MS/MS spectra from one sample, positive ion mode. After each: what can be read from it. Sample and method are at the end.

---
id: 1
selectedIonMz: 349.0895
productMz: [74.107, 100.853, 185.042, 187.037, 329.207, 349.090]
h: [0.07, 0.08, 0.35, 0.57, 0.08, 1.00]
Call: [M+Na]+ of C15H18O8; a weak lead is O=C(O)C=Cc1ccccc1OC1OC(CO)C(O)C(O)C1O or something close to it.
Peak assignments: 185.042 = C6H10NaO5+ | 187.037 = C9H8NaO3+ | 349.090 = C15H18NaO8+ (precursor)
Ranked candidates for C15H18O8 [M+Na]+: O=C(O)C=Cc1ccccc1OC1OC(CO)C(O)C(O)C1O (0.34) | not listed (0.66)

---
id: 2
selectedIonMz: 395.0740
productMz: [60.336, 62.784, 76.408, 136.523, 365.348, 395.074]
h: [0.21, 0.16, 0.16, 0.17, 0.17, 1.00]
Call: Ion formula C16H20KO9+; adduct and structure open. Another ion of the same compound would help confirm this.

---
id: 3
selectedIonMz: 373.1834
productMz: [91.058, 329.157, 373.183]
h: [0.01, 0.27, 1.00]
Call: Tentative composition C16H30NaO8+.
Peak assignments: 329.157 = C14H26NaO7+ | 373.183 = C16H30NaO8+ (precursor)

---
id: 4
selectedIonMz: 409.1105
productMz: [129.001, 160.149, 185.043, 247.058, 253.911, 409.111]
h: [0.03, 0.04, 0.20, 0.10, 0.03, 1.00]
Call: C17H22NaO10+; most likely C17H22O10 as [M+Na]+. No structure assigned.
Peak assignments: 185.043 = C6H10NaO5+ | 247.058 = C11H12NaO5+ | 409.111 = C17H22NaO10+ (precursor)
Ranked candidates for C17H22O10 [M+Na]+: Sinapic acid O-glucoside, COc1cc(C=CC(=O)O)cc(OC)c1OC1OC(CO)C(O)C(O)C1O (0.13) | COOc1ccc(C=CC(=O)OC2OC(CO)C(O)C(O)C2O)cc1OC (0.04) | not listed (0.83)

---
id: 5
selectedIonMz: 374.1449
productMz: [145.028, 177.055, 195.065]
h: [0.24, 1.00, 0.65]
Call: [M+NH4]+ of C16H20O9; a weak lead is COc1cc(C=CC(=O)O)ccc1OC1OC(CO)C(O)C(O)C1O or something close to it. Class: Organooxygen compounds.
Peak assignments: 145.028 = C9H5O2+ | 177.055 = C10H9O3+ | 195.065 = C10H11O4+
Ranked candidates for C16H20O9 [M+NH4]+: COc1cc(C=CC(=O)O)ccc1OC1OC(CO)C(O)C(O)C1O (0.61) | Feruloyl Hexoside, COc1cc(C=CC(=O)OC2OC(CO)C(O)C(O)C2O)ccc1O (0.12) | not listed (0.27)

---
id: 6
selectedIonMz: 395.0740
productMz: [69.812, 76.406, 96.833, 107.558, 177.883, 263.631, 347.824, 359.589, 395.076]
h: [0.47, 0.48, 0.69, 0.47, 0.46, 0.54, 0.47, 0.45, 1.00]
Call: Ion formula C16H20KO9+; adduct and structure open. Another ion of the same compound would help confirm this. Some main peaks are unassigned, so the spectrum may be mixed.

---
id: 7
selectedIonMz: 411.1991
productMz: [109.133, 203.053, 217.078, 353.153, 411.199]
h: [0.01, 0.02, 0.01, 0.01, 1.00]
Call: Tentative composition C19H32NaO8+.

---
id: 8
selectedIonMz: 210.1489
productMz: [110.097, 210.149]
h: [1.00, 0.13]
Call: C12H20NO2+; most likely C12H19NO2 as [M+H]+. No structure assigned.
Peak assignments: 110.097 = C7H12N+ | 210.149 = C12H20NO2+ (precursor)
Ranked candidates for C12H19NO2 [M+H]+: 3-Tigloyloxynortropane, CC=C(C)C(=O)OC1CC2CCC(C1)N2 (0.21) | not listed (0.79)

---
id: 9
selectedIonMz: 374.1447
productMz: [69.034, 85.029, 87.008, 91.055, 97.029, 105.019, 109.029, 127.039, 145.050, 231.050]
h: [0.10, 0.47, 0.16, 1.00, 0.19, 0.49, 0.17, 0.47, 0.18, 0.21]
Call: [M+NH4]+ of C16H20O9; a weak lead is O=C(O)CC(=O)OCC1OC(OCc2ccccc2)C(O)C(O)C1O or something close to it. Class: Organooxygen compounds.
Peak assignments: 69.034 = C4H5O+ | 85.029 = C4H5O2+ | 87.008 = C3H3O3+ | 91.055 = C7H7+ | 97.029 = C5H5O2+ | 105.019 = C3H5O4+ | 109.029 = C6H5O2+ | 127.039 = C6H7O3+ | 145.050 = C6H9O4+ | 231.050 = C9H11O7+
Ranked candidates for C16H20O9 [M+NH4]+: O=C(O)CC(=O)OCC1OC(OCc2ccccc2)C(O)C(O)C1O (0.56) | not listed (0.44)

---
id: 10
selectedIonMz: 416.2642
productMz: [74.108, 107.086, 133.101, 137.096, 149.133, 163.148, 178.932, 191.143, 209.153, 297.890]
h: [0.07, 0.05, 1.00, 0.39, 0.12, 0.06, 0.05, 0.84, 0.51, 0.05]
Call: C21H38NO7+; most likely C21H34O7 as [M+NH4]+. No structure assigned.
Peak assignments: 107.086 = C8H11+ | 133.101 = C10H13+ | 137.096 = C9H13O+ | 149.133 = C11H17+ | 163.148 = C12H19+ | 191.143 = C13H19O+ | 209.153 = C13H21O2+

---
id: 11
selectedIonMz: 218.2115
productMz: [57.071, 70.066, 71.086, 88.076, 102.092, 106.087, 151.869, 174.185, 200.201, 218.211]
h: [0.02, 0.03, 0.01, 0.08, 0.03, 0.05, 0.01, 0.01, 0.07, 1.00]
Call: [M+H]+ of C12H27NO2; best candidate, uncertain: 2-[2-hydroxyethyl(octyl)amino]ethanol, CCCCCCCCN(CCO)CCO. Class: Organonitrogen compounds.
Peak assignments: 57.071 = C4H9+ | 70.066 = C4H8N+ | 71.086 = C5H11+ | 88.076 = C4H10NO+ | 102.092 = C5H12NO+ | 106.087 = C4H12NO2+ | 174.185 = C10H24NO+ | 200.201 = C12H26NO+ | 218.211 = C12H28NO2+ (precursor)
Ranked candidates: 2-[2-hydroxyethyl(octyl)amino]ethanol, CCCCCCCCN(CCO)CCO as [M+H]+ (0.60) | Dodecanoic acid, CCCCCCCCCCCC(=O)O as [M+NH4]+ (0.07) | not listed (0.33)

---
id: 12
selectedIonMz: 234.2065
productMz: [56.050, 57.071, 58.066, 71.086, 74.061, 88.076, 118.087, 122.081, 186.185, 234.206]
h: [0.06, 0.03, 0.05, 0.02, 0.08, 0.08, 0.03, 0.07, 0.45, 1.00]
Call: [M+H]+ of C12H27NO3; best candidate, uncertain: N,N-bis(2-hydroxyethyl)octan-1-amine oxide, CCCCCCCC[N+]([O-])(CCO)CCO. Class: Organonitrogen compounds.
Peak assignments: 56.050 = C3H6N+ | 57.071 = C4H9+ | 58.066 = C3H8N+ | 71.086 = C5H11+ | 74.061 = C3H8NO+ | 88.076 = C4H10NO+ | 118.087 = C5H12NO2+ | 122.081 = C4H12NO3+ | 186.185 = C11H24NO+ | 234.206 = C12H28NO3+ (precursor)
Ranked candidates for C12H27NO3 [M+H]+: N,N-bis(2-hydroxyethyl)octan-1-amine oxide, CCCCCCCC[N+]([O-])(CCO)CCO (0.53) | CCCCC(CC)C[N+]([O-])(CCO)CCO (in silico) (0.03) | not listed (0.44)

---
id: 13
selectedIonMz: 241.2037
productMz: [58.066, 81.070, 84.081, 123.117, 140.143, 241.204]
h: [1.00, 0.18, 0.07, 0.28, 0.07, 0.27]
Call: Fragments with one fitting formula: 140.143 C9H18N+, 84.081 C5H10N+. No formula scored well. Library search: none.

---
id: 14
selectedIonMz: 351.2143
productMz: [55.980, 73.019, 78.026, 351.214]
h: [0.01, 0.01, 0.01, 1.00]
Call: Ion formula C18H32NaO5+; adduct and structure open. Another ion of the same compound would help confirm this.

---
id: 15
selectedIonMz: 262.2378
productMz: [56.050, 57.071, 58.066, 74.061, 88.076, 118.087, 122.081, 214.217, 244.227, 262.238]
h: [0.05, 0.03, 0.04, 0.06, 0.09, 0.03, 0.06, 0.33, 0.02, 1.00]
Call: [M+H]+ of C14H31NO3; a weak lead is N,N-bis(2-hydroxyethyl)decan-1-amine oxide, CCCCCCCCCC[N+]([O-])(CCO)CCO or something close to it.
Peak assignments: 56.050 = C3H6N+ | 57.071 = C4H9+ | 58.066 = C3H8N+ | 74.061 = C3H8NO+ | 88.076 = C4H10NO+ | 118.087 = C5H12NO2+ | 122.081 = C4H12NO3+ | 214.217 = C13H28NO+ | 244.227 = C14H30NO2+ | 262.238 = C14H32NO3+ (precursor)
Ranked candidates for C14H31NO3 [M+H]+: N,N-bis(2-hydroxyethyl)decan-1-amine oxide, CCCCCCCCCC[N+]([O-])(CCO)CCO (0.65) | not listed (0.35)
